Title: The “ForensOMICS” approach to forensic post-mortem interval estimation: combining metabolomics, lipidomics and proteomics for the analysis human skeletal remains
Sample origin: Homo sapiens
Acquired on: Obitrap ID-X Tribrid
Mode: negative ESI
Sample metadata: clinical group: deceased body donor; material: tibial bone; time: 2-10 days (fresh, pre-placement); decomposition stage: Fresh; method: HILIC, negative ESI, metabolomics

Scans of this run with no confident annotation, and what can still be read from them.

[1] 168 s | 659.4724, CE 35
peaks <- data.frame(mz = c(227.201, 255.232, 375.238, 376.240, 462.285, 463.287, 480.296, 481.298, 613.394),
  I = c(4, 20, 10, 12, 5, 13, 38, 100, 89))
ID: Tentative composition C36H67O10-. Confidence 0.58. The spectrum may be mixed.
Assigned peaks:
  227.201 = C14H27O2-
  255.232 = C16H31O2-
  375.238 = C19H35O7-
  463.287 = C23H43O9- (loss of C13H24O)
  481.298 = C23H45O10- (loss of C13H22)

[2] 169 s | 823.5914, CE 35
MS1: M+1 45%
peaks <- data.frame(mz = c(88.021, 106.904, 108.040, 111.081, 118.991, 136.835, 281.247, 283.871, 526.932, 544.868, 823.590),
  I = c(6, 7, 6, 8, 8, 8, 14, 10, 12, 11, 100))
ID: Tentative composition C47H83O11-. A better scan would help confirm this.

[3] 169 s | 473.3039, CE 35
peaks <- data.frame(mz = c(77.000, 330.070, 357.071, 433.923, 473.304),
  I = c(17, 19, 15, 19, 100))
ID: Composition C32H41O3-; not identified further. A better scan would help confirm this.

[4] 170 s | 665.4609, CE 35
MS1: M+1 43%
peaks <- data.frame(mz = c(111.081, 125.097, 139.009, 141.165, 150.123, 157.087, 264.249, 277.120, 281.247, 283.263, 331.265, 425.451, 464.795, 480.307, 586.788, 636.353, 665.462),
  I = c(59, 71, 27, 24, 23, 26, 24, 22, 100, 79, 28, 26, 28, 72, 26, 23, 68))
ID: Tentative composition C38H65O9-.
Assigned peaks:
  111.081 = C7H11O-
  125.097 = C8H13O-
  141.165 = C10H21-
  157.087 = C8H13O3-
  277.120 = C19H17O2-
  281.247 = C18H33O2-
  283.263 = C18H35O2-
  331.265 = C22H35O2-
  665.462 = precursor

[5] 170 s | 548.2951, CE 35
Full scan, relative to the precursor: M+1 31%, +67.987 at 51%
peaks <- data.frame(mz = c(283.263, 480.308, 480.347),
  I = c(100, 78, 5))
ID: Probably LPE 18:0, C23H48NO7P, as [M-H+HCOONa]-. Another ion of the same compound would help confirm this. Confidence 0.70.
Assigned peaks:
  283.263 = C18H35O2-

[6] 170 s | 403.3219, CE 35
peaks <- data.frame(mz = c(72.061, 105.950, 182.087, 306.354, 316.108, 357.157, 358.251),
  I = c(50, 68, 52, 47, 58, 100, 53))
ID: Tentative composition C26H43O3-. Another ion of the same compound would help confirm this. Much of the strong signal is not assigned to this ion. The spectrum may be mixed.

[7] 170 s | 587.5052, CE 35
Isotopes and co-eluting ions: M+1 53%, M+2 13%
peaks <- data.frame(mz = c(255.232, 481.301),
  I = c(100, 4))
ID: C38H67O4-; most likely C38H68O4 as [M-H]-. No structure assigned. Confidence 0.70.
Assigned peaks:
  255.232 = C16H31O2-
Chance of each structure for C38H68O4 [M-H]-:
  9-hexadecanoyloxydocosa-10,13,16-trienoic acid, CCCCCC=CCC=CCC=CC(CCCCCCCC(=O)O)OC(=O)CCCCCCCCCCCCCCC, p=0.29
  other, p=0.71

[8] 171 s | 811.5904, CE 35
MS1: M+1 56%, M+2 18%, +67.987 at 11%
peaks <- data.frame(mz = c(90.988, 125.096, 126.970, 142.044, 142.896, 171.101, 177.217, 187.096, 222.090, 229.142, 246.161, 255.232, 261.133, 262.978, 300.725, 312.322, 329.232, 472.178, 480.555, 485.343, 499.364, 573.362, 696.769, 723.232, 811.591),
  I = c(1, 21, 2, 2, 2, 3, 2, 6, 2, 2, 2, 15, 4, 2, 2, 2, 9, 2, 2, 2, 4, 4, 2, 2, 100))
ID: C46H83O11-; most likely C46H84O11 as [M-H]-. No structure assigned. Confidence 0.82.
Assigned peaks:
  125.096 = C8H13O-
  171.101 = C9H15O3-
  187.096 = C9H15O4-
  229.142 = C12H21O4-
  255.232 = C16H31O2-
  261.133 = C12H21O6-
  329.232 = C18H33O5-
  485.343 = C27H49O7-
  499.364 = C28H51O7-
  573.362 = C30H53O10-
  811.591 = precursor

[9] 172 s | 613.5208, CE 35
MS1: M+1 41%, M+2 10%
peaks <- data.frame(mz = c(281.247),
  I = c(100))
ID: Tentative composition C40H69O4-. Confidence 0.66.
Assigned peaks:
  281.247 = C18H33O2-

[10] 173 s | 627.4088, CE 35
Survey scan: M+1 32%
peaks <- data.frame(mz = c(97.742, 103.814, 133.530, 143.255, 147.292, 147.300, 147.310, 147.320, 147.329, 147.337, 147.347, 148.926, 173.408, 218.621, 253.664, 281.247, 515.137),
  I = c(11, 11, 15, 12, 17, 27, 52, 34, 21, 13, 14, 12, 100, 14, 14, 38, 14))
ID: Composition C34H59O10-; not identified further. A better scan would help confirm this. Much of the strong signal is not assigned to this ion.

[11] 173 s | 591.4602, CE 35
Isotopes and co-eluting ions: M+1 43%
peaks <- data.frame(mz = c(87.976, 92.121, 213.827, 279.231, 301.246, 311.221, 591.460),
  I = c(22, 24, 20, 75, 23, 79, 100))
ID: Tentative composition C36H63O6-. A better scan would help confirm this. Confidence 0.83.
Assigned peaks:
  279.231 = C18H31O2-
  311.221 = C18H31O4-
  591.460 = precursor

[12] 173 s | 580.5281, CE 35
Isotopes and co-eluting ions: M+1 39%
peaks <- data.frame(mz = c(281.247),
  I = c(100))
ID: Tentative composition C36H70NO4-. Confidence 0.81.
Assigned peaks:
  281.247 = C18H33O2-

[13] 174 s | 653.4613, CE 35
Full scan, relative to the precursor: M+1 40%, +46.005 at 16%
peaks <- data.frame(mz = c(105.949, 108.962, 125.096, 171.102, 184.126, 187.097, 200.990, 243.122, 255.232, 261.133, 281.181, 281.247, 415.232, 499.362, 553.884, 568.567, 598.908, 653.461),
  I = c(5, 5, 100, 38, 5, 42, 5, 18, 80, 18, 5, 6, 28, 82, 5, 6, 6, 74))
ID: Tentative composition C37H65O9-.
Assigned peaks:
  125.096 = C8H13O-
  171.102 = C9H15O3-
  187.097 = C9H15O4-
  243.122 = C12H19O5-
  255.232 = C16H31O2-
  261.133 = C12H21O6-
  281.247 = C18H33O2-
  415.232 = C21H35O8-
  499.362 = C28H51O7- (loss of C9H14O2)
  653.461 = precursor

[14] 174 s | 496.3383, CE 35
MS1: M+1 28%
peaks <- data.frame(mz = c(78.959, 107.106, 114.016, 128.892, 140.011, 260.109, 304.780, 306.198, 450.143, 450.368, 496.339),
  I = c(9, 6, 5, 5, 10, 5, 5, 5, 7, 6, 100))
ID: Tentative composition C24H51NO7P-. A better scan would help confirm this.

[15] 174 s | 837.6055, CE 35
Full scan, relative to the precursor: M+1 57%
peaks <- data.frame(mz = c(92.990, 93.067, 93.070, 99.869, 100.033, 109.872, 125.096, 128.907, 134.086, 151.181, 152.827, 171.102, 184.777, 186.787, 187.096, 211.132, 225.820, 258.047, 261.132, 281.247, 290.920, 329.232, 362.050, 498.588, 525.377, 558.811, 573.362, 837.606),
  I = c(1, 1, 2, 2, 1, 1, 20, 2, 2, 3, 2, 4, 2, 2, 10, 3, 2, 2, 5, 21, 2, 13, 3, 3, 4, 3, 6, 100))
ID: C48H85O11-; most likely C48H86O11 as [M-H]-. No structure assigned. Confidence 0.78.
Assigned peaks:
  93.070 = C7H9-
  125.096 = C8H13O-
  171.102 = C9H15O3-
  187.096 = C9H15O4-
  211.132 = C12H19O3-
  261.132 = C12H21O6-
  281.247 = C18H33O2-
  329.232 = C18H33O5-
  525.377 = C30H53O7-
  573.362 = C30H53O10-
  837.606 = precursor

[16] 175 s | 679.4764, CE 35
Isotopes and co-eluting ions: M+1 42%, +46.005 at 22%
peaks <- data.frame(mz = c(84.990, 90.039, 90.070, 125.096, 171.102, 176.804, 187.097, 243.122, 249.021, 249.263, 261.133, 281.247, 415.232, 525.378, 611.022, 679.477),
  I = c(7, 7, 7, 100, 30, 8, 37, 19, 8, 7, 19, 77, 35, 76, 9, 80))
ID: Tentative composition C39H67O9-.
Assigned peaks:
  125.096 = C8H13O-
  171.102 = C9H15O3-
  187.097 = C9H15O4-
  243.122 = C12H19O5-
  261.133 = C12H21O6-
  281.247 = C18H33O2-
  415.232 = C21H35O8-
  525.378 = C30H53O7- (loss of C9H14O2)
  679.477 = precursor

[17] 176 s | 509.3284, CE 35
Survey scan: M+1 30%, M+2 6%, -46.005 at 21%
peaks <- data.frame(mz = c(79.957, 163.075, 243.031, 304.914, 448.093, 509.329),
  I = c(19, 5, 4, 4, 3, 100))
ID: Composition C29H49O5S-; not identified further. A better scan would help confirm this. Confidence 0.96.
Assigned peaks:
  163.075 = C10H11O2-
  509.329 = precursor

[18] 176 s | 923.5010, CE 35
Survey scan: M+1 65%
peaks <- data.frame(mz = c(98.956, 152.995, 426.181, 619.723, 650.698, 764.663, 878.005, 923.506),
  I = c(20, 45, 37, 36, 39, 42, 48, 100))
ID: Composition C45H81O15P2-; not identified further. A better scan would help confirm this.

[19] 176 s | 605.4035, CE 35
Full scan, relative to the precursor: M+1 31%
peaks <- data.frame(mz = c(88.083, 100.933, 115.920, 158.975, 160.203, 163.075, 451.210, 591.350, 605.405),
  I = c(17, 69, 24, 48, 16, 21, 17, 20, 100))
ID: Tentative composition C35H57O8-. A better scan would help confirm this. Much of the strong signal is not assigned to this ion.
